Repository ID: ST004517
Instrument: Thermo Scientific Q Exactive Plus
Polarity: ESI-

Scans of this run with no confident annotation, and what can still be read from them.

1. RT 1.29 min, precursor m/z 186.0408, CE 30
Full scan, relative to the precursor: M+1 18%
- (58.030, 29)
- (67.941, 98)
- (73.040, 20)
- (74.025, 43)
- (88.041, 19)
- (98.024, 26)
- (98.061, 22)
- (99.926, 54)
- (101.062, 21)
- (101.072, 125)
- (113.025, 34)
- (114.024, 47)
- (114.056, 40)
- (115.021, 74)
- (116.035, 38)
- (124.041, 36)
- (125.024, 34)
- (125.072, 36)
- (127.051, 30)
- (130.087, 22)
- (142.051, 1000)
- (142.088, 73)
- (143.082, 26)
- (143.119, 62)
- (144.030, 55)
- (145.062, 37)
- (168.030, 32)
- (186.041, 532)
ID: Ion C7H8NO5-, likely [M-H]- of C7H9NO5; structure open. (p = 0.88).
Possible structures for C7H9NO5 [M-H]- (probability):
  6-oxopiperidine-2,4-dicarboxylic acid, O=C1CC(C(=O)O)CC(C(=O)O)N1: 18%
  6-oxopiperidine-2,3-dicarboxylic acid, O=C1CCC(C(=O)O)C(C(=O)O)N1: 7%
  O=C(O)C(=O)C1CNC(C(=O)O)C1 (in silico): 4%
  something else: 71%
Assigned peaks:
  74.025 C2H4NO2-
  114.056 C5H8NO2- (C2O3 lost)
  142.051 C6H8NO3- (CO2 lost)
  144.030 C5H6NO4- (C2H2O lost)
  186.041 C7H8NO5- (precursor)

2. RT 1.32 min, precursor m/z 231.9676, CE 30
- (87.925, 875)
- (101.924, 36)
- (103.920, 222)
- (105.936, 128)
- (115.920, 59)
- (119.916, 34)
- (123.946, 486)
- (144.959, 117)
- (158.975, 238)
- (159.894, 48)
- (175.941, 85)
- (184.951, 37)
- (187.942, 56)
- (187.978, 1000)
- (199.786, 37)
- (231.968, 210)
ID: Likely inorganic or metal-containing ion. (p = 0.80)

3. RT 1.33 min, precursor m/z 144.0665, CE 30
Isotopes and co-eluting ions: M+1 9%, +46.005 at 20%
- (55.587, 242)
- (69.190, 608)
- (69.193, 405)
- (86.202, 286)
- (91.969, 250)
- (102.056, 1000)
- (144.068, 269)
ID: Composition C6H10NO3-; not identified further. A better scan would help confirm this. Much of the strong signal is not assigned to this ion.

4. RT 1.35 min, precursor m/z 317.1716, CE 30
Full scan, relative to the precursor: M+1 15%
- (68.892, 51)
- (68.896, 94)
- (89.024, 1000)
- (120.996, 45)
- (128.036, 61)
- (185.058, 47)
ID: Ion formula probably C14H25N2O6-. (p = 0.68).
Assigned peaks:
  89.024 C3H5O3-
  128.036 C5H6NO3-

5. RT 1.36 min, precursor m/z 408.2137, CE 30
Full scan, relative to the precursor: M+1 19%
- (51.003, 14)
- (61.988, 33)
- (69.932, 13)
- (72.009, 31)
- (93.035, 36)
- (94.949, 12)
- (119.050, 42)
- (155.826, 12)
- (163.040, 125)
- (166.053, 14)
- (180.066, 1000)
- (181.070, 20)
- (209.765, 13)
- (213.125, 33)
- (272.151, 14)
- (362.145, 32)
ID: Ranked ion formulas (unconfirmed): C20H30N3O6- (78% of fragment height).

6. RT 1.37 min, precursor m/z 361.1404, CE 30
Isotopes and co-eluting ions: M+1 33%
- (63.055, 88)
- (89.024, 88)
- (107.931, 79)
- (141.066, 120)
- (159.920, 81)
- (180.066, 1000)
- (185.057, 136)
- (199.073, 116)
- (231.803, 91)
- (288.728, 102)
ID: Ion formula probably C18H21N2O6-. (p = 0.54).
Assigned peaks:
  89.024 C3H5O3-
  141.066 C6H9N2O2-
  180.066 C9H10NO3-
  185.057 C7H9N2O4-
  199.073 C8H11N2O4-

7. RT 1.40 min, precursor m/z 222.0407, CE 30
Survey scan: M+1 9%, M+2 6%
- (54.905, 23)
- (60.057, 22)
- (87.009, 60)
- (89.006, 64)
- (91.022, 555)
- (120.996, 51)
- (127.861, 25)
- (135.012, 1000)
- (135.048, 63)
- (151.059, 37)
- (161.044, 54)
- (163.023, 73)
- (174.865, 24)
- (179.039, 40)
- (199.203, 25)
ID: Composition C10H8NO5-; not identified further. A better scan would help confirm this.

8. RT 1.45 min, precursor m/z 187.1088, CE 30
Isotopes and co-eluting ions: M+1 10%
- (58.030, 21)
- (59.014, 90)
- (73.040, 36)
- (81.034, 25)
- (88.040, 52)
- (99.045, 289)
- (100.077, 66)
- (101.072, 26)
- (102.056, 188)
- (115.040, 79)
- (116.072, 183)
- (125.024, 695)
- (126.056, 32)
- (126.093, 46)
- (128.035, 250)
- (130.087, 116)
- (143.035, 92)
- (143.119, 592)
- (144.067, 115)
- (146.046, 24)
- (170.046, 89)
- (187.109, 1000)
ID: Composition C8H15N2O3-; not identified further. Class: Carboxylic acids and derivatives. May be an in-source fragment. (p = 1.00).
Assigned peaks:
  59.014 C2H3O2-
  73.040 C2H5N2O-
  88.040 C3H6NO2- (C5H9NO lost)
  99.045 C5H7O2- (C3H8N2O lost)
  100.077 C5H10NO- (C3H5NO2 lost)
  102.056 C4H8NO2- (C4H7NO lost)
  115.040 C5H7O3- (C3H8N2 lost)
  116.072 C5H10NO2- (C3H5NO lost)
  126.056 C6H8NO2- (C2H7NO lost)
  126.093 C7H12NO- (CH3NO2 lost)
  128.035 C5H6NO3- (C3H9N lost)
  130.087 C6H12NO2- (C2H3NO lost)
  143.119 C7H15N2O- (CO2 lost)
  144.067 C6H10NO3- (C2H5N lost)
  187.109 C8H15N2O3- (precursor)

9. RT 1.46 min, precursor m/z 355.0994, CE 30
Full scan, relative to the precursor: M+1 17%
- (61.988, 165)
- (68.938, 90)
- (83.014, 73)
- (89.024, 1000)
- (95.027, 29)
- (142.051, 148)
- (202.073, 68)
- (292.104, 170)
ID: Ranked ion formulas (unconfirmed): C11H19N2O11- (85% of fragment height). Assuming C11H19N2O11-: peaks explained: 202.073 C8H12NO5-, 142.051 C6H8NO3-, 89.024 C3H5O3-, 83.014 C4H3O2-.

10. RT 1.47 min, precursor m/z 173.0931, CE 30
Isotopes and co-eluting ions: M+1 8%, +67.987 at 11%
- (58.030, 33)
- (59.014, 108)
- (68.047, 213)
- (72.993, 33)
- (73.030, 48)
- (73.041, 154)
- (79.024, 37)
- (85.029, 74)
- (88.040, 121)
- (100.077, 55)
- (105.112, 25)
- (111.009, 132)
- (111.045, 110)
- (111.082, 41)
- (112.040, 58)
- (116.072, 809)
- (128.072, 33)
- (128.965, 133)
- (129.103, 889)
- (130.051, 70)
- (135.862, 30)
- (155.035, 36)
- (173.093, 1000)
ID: [M-H]- of C7H14N2O3; a weak lead is Gly-Val, CC(C)C(NC(=O)CN)C(=O)O or something close to it. Class: Carboxylic acids and derivatives. (p = 0.52).
Possible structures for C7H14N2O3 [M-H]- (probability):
  Gly-Val, CC(C)C(NC(=O)CN)C(=O)O: 52%
  something else: 48%
Assigned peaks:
  59.014 C2H3O2-
  73.030 C3H5O2-
  73.041 C2H5N2O-
  85.029 C4H5O2- (C3H8N2O lost)
  88.040 C3H6NO2- (C4H7NO lost)
  100.077 C5H10NO- (C2H3NO2 lost)
  111.045 C6H7O2- (CH6N2O lost)
  112.040 C5H6NO2- (C2H7NO lost)
  116.072 C5H10NO2- (C2H3NO lost)
  129.103 C6H13N2O- (CO2 lost)
  130.051 C5H8NO3- (C2H5N lost)
  173.093 C7H13N2O3- (precursor)

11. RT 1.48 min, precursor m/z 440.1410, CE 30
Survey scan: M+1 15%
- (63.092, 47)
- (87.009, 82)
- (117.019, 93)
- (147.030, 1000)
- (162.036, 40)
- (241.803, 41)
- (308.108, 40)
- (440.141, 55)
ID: Ion formula probably C16H26NO13-. (p = 0.54).
Assigned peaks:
  87.009 C3H3O3-
  117.019 C4H5O4-
  147.030 C5H7O5-
  440.141 C16H26NO13- (precursor)

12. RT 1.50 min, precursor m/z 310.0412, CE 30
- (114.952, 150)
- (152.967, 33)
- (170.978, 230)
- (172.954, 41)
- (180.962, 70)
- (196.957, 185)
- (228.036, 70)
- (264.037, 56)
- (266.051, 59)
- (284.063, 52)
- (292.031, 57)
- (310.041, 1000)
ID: Likely inorganic or metal-containing ion. (p = 0.80)

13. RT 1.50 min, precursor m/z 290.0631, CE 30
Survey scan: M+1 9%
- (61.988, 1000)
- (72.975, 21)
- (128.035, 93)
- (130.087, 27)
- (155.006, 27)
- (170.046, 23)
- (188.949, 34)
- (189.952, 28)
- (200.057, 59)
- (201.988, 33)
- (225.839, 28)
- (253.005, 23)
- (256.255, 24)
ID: Ranked ion formulas (unconfirmed): C9H12N3O8- (59% of fragment height). Assuming C9H12N3O8-: fragments: 200.057 C8H10NO5-, 128.035 C5H6NO3-.

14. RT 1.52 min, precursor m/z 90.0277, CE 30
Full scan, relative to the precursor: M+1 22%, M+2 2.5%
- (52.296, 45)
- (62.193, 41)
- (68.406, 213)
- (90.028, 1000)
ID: Ion formula probably C3H5O3-. What was isolated is the M+1 isotope of that ion.

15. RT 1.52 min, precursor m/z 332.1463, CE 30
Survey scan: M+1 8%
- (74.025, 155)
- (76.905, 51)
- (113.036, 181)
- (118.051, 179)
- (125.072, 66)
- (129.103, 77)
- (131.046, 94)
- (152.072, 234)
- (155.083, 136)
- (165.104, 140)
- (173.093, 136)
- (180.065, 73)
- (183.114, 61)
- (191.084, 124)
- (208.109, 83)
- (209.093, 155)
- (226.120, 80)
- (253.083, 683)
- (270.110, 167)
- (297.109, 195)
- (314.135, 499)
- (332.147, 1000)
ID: [M-H]- of C13H23N3O7; a weak lead is Asp-Val-Thr, CC(C)C(NC(=O)C(N)CC(=O)O)C(=O)NC(C(=O)O)C(C)O or something close to it. Class: Polypeptides. (p = 0.64).
Possible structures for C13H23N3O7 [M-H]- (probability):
  Asp-Val-Thr, CC(C)C(NC(=O)C(N)CC(=O)O)C(=O)NC(C(=O)O)C(C)O: 64%
  CCCC(NC(=O)C(N)CC(=O)O)C(=O)NC(C(=O)O)C(C)O (in silico): 3%
  something else: 33%
Assigned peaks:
  74.025 C2H4NO2-
  113.036 C4H5N2O2-
  118.051 C4H8NO3-
  125.072 C6H9N2O-
  129.103 C6H13N2O-
  131.046 C4H7N2O3-
  152.072 C8H10NO2-
  155.083 C7H11N2O2-
  165.104 C9H13N2O-
  173.093 C7H13N2O3-
  183.114 C9H15N2O2-
  208.109 C10H14N3O2-
  209.093 C10H13N2O3-
  226.120 C10H16N3O3-
  253.083 C11H13N2O5- (C2H9NO2 lost)
  270.110 C11H16N3O5- (C2H6O2 lost)
  297.109 C13H17N2O6- (H2O + NH3 lost)
  314.135 C13H20N3O6- (H2O lost)
  332.147 C13H22N3O7- (precursor)
